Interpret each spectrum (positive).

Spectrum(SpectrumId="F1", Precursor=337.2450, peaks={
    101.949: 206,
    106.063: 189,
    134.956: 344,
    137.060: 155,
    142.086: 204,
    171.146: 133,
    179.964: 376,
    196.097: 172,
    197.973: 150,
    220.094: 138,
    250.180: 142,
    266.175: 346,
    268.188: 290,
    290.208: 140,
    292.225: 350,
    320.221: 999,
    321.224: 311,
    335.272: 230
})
Losses from the precursor: NH3 to 320.221, CH3NO to 292.225. RT = 8.1 min

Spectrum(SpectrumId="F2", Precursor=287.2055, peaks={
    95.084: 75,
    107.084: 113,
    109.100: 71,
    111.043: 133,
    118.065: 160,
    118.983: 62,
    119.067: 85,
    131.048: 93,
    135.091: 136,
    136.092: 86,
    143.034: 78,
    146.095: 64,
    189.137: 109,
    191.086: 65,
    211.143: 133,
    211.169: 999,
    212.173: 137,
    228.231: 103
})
Ranked ion formulas (unconfirmed): C13H27N4O3+, score 0.15. RT = 8.0 min

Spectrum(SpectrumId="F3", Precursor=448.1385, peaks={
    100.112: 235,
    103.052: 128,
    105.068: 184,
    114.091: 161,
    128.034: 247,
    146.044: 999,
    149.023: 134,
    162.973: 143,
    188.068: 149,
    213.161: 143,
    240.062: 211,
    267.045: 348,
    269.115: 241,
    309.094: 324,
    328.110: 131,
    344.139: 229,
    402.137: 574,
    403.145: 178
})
Losses from the precursor: CH2O2 to 402.137. Fragments with one fitting formula: 100.112 C6H14N+. Ranked ion formulas (unconfirmed): C22H26NO7S+, score 0.31. RT = 8.1 min

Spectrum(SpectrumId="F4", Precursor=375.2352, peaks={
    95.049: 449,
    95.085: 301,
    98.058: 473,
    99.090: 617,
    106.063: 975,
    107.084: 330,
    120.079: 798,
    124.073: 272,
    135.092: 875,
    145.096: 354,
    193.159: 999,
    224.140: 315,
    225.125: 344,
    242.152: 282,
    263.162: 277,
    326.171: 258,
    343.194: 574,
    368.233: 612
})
Fragments with one fitting formula: 99.090 C5H11N2+. RT = 8.0 min

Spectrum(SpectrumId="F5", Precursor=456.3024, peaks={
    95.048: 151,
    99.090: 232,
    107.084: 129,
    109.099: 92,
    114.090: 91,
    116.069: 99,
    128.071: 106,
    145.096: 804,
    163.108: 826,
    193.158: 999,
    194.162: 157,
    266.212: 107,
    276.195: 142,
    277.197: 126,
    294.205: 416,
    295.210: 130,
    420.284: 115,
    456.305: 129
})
Losses from the precursor: 2 H2O to 420.284. Ranked ion formulas (unconfirmed): C23H42N3O6+, score 0.52. If right, neutral C23H41N3O6, [M+H]+. Assuming C23H42N3O6+: fragments: 420.284 C23H38N3O4+, 294.205 C17H28NO3+, 277.197 C14H29O5+, 276.195 C17H26NO2+, 266.212 C16H28NO2+, 193.158 C13H21O+, 163.108 C6H15N2O3+, 145.096 C6H13N2O2+, 128.071 C6H10NO2+, 116.069 C5H10NO2+, 114.090 C6H12NO+, 109.099 C8H13+, 107.084 C8H11+, 99.090 C5H11N2+, 95.048 C6H7O+. RT = 7.9 min

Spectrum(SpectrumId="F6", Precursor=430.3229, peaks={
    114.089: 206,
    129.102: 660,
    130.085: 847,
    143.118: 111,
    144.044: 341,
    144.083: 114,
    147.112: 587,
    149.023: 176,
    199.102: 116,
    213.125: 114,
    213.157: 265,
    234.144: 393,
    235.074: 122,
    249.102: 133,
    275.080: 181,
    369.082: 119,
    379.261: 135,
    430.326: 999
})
Ion C22H44N3O5+, likely [M+H]+ of C22H43N3O5; structure open. A better scan would help confirm this. RT = 8.1 min.
Annotated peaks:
114.089 C6H12NO+
129.102 C6H13N2O+
130.085 C6H12NO2+
143.118 C7H15N2O+
144.044 C9H6NO+
147.112 C6H15N2O2+
149.023 C8H5O3+
213.157 C11H21N2O2+
234.144 C9H20N3O4+
430.326 C22H44N3O5+ (precursor)
Chance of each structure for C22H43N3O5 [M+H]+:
0.18 CCCCCCCCCCCC(O)CC(=O)NCC(=O)NC(CCCCN)C(=O)O (in silico)
0.82 something else

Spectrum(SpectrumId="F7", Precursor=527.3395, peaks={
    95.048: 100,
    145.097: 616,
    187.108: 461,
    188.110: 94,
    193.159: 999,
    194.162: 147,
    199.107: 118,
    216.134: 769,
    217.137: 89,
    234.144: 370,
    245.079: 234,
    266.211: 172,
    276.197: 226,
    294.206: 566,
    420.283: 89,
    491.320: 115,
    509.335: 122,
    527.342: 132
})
Losses from the precursor: 2 H2O to 491.320. RT = 8.0 min

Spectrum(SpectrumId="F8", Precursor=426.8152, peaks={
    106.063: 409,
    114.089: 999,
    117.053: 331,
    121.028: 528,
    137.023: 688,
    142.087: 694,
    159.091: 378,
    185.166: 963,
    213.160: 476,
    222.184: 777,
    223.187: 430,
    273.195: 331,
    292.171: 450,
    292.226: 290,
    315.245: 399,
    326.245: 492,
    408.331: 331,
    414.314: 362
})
Fragments with one fitting formula: 117.053 C5H9O3+. RT = 8.0 min

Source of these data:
Organism or sample type: Photorhabdus or Xenorhabdus
MS platform: impact
Preparation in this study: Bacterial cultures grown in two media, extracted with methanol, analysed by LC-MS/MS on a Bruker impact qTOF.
Sample: material: bacterial culture extract; method: Bruker impact qTOF LC-MS/MS; extract: methanol
Title: PhotoXeno Thai screen
